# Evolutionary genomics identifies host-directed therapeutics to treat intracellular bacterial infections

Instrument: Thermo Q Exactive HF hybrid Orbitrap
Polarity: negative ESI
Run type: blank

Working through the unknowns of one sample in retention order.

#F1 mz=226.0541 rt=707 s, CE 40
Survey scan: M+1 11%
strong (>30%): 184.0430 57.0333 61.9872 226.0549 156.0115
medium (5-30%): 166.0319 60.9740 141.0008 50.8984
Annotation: Tentative composition C10H12NO3S-. The call may need more than this one scan.

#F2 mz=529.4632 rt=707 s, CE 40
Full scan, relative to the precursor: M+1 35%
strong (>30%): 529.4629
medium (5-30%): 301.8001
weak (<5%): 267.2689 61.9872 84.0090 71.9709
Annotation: Tentative composition C35H61O3-. This scan alone may not settle the call.

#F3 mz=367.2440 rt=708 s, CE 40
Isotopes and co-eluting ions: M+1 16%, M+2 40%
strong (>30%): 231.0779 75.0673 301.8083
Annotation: Tentative composition C19H40ClO2S-. Another ion of the same compound would help confirm this.

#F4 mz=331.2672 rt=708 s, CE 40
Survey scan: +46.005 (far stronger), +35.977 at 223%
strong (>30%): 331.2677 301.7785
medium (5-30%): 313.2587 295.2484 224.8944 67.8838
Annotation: Tentative composition C19H39O2S-. This scan alone may not settle the call.

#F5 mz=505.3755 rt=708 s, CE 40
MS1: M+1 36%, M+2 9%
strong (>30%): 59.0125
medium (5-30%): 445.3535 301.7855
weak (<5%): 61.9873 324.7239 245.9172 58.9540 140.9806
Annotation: Neutral losses: C2H4O2 to 445.3535. Formula candidates: C28H49N4O4- (score 0.37, explains 53%). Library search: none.

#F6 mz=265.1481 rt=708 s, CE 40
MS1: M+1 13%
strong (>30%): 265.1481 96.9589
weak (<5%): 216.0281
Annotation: The ion is C12H25O4S-. This scan alone may not settle the call.

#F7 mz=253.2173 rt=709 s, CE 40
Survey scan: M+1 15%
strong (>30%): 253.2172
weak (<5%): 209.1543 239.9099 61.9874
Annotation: The ion is C16H29O2-.

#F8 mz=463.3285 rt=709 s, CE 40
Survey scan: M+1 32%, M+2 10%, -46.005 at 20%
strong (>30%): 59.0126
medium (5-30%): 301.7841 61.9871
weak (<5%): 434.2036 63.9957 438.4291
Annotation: Tentative composition C24H47O8-. This scan alone may not settle the call.

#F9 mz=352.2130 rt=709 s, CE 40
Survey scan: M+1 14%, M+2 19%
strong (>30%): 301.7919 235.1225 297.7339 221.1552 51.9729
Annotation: Tentative composition C19H30NO5-. This scan alone may not settle the call. Some main peaks are unassigned, so the spectrum may be mixed.

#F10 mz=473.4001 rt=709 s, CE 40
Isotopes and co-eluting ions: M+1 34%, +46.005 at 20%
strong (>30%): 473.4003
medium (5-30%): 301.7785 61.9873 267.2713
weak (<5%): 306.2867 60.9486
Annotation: Tentative composition C31H53O3-. This scan alone may not settle the call.

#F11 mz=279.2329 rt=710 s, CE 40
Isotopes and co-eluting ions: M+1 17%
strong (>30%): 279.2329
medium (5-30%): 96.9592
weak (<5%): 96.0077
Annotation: The ion is C18H31O2-. This scan alone may not settle the call.

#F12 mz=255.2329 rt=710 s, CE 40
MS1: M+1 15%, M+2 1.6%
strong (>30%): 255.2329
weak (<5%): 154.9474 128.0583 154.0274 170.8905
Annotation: Tentative composition C16H31O2-.

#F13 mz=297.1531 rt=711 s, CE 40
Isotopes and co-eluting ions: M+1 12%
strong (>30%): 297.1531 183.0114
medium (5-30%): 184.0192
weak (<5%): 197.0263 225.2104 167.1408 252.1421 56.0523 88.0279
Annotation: Tentatively C10-LAS, CCCCCCC(CCC)c1ccc(S(=O)(=O)O)cc1 or a related isomer (C16H26O3S, [M-H]-). This scan alone may not settle the call.
Fragment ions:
183.0114 C8H7O3S- loss of C8H18
184.0192 C8H8O3S-•
297.1531 C16H25O3S- precursor

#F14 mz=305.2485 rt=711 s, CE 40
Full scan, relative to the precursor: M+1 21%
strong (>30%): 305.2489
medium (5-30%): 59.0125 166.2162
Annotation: Tentative composition C20H33O2-. This scan alone may not settle the call.

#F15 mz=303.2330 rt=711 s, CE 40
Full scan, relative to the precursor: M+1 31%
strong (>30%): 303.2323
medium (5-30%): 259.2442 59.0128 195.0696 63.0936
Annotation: The ion is C20H31O2-. Possibly formed in the source.

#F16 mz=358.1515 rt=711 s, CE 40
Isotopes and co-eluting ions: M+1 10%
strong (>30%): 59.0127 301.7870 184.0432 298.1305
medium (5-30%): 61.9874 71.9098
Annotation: Tentative composition C16H24NO8-.

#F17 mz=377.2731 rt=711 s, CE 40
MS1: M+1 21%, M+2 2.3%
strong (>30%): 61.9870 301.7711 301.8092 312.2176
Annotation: Tentative composition C20H41O4S-. Another ion of the same compound would help confirm this. Some main peaks are unassigned, so the spectrum may be mixed.

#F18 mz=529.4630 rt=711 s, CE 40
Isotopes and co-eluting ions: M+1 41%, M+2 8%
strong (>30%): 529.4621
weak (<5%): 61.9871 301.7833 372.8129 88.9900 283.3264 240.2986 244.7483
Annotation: Tentative composition C35H61O3-. This scan alone may not settle the call.

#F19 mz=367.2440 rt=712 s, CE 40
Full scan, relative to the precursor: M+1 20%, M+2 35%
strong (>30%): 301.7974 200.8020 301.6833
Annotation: Tentative composition C19H40ClO2S-. Another ion of the same compound would help confirm this.

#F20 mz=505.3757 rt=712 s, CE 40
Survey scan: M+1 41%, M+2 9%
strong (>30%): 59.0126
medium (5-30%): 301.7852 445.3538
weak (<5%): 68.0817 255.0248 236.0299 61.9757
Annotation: Formula candidates: C28H49N4O4- (score 0.11, explains 59%). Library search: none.

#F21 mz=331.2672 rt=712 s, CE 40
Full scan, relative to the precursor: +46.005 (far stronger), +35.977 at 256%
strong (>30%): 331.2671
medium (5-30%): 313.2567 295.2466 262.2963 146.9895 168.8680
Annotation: Tentative composition C19H39O2S-.
Fragment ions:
295.2466 C19H35S- loss of 2 H2O
313.2567 C19H37OS- loss of H2O
331.2671 C19H39O2S- precursor

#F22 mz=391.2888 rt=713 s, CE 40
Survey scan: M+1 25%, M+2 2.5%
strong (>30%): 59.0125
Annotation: Tentative composition C21H43O4S-. Another ion of the same compound would help confirm this.

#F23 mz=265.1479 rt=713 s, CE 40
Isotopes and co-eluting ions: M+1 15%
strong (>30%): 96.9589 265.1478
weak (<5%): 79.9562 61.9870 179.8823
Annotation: The ion is C12H25O4S-. This scan alone may not settle the call.

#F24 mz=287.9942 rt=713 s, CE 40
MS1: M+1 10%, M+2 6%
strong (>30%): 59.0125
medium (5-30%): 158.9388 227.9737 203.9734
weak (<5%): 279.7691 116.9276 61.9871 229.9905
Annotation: Formula candidates: C8H8N3O5P2- (score 0.40, explains 67%). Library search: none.

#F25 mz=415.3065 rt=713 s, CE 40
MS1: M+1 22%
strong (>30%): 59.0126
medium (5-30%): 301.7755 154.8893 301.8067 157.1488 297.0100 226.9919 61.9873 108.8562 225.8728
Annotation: Tentative composition C23H43O6-. This scan alone may not settle the call. Some main peaks are unassigned, so the spectrum may be mixed.

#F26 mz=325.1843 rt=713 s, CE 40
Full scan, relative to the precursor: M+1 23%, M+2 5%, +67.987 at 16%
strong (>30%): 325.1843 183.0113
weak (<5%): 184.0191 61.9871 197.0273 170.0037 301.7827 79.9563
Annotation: Tentatively 4-dodecan-6-ylbenzenesulfonic acid, CCCCCCC(CCCCC)c1ccc(S(=O)(=O)O)cc1 or a related isomer (C18H30O3S, [M-H]-). Likely class: Benzene and substituted derivatives.
Fragment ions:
183.0113 C8H7O3S- loss of C10H22
197.0273 C9H9O3S- loss of C9H20
325.1843 C18H29O3S- precursor
Ranked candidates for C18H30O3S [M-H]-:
4-dodecan-3-ylbenzenesulfonic acid, CCCCCCCCCC(CC)c1ccc(S(=O)(=O)O)cc1, p=0.30
4-dodecan-2-ylbenzenesulfonic acid, CCCCCCCCCCC(C)c1ccc(S(=O)(=O)O)cc1, p=0.09
4-dodecan-6-ylbenzenesulfonic acid, CCCCCCC(CCCCC)c1ccc(S(=O)(=O)O)cc1, p=0.03
4-(4,6,8-trimethylnonan-3-yl)benzenesulfonic acid, CCC(c1ccc(S(=O)(=O)O)cc1)C(C)CC(C)CC(C)C, p=0.03
none of these, p=0.55

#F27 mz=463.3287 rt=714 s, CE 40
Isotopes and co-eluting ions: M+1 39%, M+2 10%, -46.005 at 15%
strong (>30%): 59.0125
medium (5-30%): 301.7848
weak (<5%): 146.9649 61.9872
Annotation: Tentative composition C24H47O8-. This scan alone may not settle the call.

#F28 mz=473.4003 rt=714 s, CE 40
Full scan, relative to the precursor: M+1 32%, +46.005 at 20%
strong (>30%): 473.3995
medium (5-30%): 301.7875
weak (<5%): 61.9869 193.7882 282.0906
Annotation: Tentative composition C31H53O3-.

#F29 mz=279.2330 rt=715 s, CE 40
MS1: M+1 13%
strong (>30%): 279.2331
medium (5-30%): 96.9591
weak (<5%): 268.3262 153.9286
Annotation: The ion is C18H31O2-. This scan alone may not settle the call.
